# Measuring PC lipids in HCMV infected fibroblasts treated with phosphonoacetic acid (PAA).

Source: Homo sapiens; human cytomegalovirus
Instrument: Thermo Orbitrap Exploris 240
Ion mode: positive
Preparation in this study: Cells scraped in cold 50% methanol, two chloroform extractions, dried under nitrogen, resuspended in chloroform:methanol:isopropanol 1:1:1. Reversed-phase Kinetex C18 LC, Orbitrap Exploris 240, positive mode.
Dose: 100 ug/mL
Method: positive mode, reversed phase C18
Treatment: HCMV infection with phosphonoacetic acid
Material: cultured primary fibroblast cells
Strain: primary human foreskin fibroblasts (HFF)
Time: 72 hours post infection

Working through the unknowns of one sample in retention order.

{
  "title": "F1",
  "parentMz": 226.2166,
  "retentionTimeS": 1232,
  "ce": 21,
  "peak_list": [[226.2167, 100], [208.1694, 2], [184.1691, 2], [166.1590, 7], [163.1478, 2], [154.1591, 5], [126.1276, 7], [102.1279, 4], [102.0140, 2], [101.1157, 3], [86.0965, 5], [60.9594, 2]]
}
Ion formula probably C14H28NO+. Estimated probability 0.84. The spectrum may be mixed.
Fragment ions: 86.0965 = C5H12N+; 102.1279 = C6H16N+; 126.1276 = C8H16N+; 154.1591 = C10H20N+ (C4H8O lost); 163.1478 = C12H19+ (C2H9NO lost); 166.1590 = C11H20N+ (C3H8O lost); 184.1691 = C11H22NO+ (C3H6 lost); 226.2167 = C14H28NO+ precursor

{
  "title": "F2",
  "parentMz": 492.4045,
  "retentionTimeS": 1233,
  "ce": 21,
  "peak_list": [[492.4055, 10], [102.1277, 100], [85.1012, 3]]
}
Ion formula probably C30H54NO4+. A better scan would help confirm this. Estimated probability 0.80.

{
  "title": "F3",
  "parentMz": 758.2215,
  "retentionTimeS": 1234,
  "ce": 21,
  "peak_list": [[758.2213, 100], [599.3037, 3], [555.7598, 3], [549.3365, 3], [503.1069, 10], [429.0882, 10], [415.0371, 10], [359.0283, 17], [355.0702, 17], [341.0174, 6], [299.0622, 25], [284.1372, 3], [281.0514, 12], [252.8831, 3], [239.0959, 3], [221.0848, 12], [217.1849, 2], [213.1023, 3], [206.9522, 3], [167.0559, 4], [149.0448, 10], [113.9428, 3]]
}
Unknown.

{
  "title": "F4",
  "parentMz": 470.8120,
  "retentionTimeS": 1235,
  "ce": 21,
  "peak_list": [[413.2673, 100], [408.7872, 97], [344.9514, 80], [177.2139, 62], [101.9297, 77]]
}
Likely inorganic or metal-containing ion. Estimated probability 0.65.

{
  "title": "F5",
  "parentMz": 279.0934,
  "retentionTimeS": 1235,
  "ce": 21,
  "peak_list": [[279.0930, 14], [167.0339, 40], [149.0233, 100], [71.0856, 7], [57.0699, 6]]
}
Unknown. The spectrum may be mixed.

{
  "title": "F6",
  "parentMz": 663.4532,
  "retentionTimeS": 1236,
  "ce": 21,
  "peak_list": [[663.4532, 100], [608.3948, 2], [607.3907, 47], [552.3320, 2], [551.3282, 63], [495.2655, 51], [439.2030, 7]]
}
[M+H]+ of C42H63O4P, probably Tris(2,4-di-tert-butylphenyl)phosphate, CC(C)(C)c1ccc(OP(=O)(Oc2ccc(C(C)(C)C)cc2C(C)(C)C)Oc2ccc(C(C)(C)C)cc2C(C)(C)C)c(C(C)(C)C)c1. Class: Organic phosphoric acids and derivatives. Estimated probability 0.81.
Fragment ions: 439.2030 = C26H32O4P+; 495.2655 = C30H40O4P+; 551.3282 = C34H48O4P+; 607.3907 = C38H56O4P+ (C4H8 lost); 663.4532 = C42H64O4P+ precursor
Chance of each structure for C42H63O4P [M+H]+: Tris(2,4-di-tert-butylphenyl)phosphate, CC(C)(C)c1ccc(OP(=O)(Oc2ccc(C(C)(C)C)cc2C(C)(C)C)Oc2ccc(C(C)(C)C)cc2C(C)(C)C)c(C(C)(C)C)c1 0.81; something else 0.19

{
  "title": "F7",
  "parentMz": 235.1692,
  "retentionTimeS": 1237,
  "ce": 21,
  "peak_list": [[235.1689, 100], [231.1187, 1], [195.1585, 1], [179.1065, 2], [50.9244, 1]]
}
Ion formula probably C15H23O2+.

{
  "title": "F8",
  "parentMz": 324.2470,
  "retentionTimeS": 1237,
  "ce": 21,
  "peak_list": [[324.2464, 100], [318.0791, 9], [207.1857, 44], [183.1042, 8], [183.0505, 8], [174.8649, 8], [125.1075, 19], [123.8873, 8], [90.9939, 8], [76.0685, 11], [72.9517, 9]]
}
Tentative formulas, best first: C18H34N3S+ (32% of fragment height).

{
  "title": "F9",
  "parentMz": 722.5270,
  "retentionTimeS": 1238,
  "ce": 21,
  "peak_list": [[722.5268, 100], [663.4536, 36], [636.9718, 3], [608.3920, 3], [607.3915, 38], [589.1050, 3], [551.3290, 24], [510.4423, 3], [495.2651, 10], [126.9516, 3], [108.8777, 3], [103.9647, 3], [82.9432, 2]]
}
Tentative formulas, best first: C45H73NO4P+ (66% of fragment height). Losses from the precursor: C3H9N to 663.4536.

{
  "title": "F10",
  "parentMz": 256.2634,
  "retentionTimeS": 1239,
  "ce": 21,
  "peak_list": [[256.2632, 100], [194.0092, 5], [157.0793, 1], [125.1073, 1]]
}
Ion formula C16H34NO+; adduct and structure open. May be an in-source fragment. The spectrum may be mixed.

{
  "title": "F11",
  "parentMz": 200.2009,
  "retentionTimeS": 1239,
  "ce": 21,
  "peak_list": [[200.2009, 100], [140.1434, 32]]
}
Likely formula C12H25NO ([M+H]+, ion C12H26NO+). Estimated probability 0.76.
Fragment ions: 140.1434 = C9H18N+ (C3H8O lost); 200.2009 = C12H26NO+ precursor

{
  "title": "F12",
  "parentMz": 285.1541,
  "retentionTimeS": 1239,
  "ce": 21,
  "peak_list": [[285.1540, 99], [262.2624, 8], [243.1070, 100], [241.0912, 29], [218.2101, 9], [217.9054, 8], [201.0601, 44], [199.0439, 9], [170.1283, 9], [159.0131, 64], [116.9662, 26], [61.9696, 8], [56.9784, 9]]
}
Losses from the precursor: C3H6 to 243.1070. The spectrum may be mixed.

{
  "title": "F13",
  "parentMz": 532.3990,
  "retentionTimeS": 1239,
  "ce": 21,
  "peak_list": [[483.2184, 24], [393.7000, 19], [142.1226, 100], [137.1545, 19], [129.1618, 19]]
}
Ion formula probably C32H54NO5+. A better scan would help confirm this. Estimated probability 0.72. The spectrum may be mixed.
Fragment ions: 142.1226 = C8H16NO+

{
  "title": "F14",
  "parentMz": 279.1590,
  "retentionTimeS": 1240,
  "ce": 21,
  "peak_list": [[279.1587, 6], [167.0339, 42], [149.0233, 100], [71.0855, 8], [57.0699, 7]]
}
[M+H]+ of C16H22O4; best candidate, uncertain: MEHP, CCCCC(CC)COC(=O)c1ccccc1C(=O)O. Class: Benzene and substituted derivatives. Estimated probability 0.67.
Fragment ions: 57.0699 = C4H9+; 71.0855 = C5H11+; 149.0233 = C8H5O3+; 167.0339 = C8H7O4+; 279.1587 = C16H23O4+ precursor
Chance of each structure for C16H22O4 [M+H]+: MEHP, CCCCC(CC)COC(=O)c1ccccc1C(=O)O 0.67; Octyl hydrogen phthalate, CCCCCCCCOC(=O)c1ccccc1C(=O)O 0.04; something else 0.29

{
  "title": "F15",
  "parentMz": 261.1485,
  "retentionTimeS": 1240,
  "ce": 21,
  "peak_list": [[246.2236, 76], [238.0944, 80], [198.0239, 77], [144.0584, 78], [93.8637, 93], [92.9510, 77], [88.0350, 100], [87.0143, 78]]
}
Ion formula C16H21O3+; adduct and structure open. Another ion of the same compound would help confirm this. Much of the strong signal is not assigned to this ion.

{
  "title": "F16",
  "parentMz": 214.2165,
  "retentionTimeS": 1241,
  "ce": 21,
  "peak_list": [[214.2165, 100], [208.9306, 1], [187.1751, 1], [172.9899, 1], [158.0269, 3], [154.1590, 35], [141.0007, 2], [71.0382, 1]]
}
Not annotated.

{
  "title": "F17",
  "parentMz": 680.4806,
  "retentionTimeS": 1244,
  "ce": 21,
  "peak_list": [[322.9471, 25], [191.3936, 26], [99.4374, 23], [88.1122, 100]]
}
Ion formula C42H67NO4P+; adduct and structure open. Another ion of the same compound would help confirm this. Estimated probability 0.92.

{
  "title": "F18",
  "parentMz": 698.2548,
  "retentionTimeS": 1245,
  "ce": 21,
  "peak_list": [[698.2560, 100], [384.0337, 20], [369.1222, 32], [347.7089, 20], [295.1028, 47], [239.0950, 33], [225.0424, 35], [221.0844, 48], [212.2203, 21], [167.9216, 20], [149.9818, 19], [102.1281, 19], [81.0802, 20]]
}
Likely siloxane background ion. A better scan would help confirm this. Estimated probability 0.93.

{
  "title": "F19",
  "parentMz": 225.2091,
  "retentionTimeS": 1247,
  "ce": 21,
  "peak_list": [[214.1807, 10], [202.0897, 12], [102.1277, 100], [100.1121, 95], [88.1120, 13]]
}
Unknown. The spectrum may be mixed.
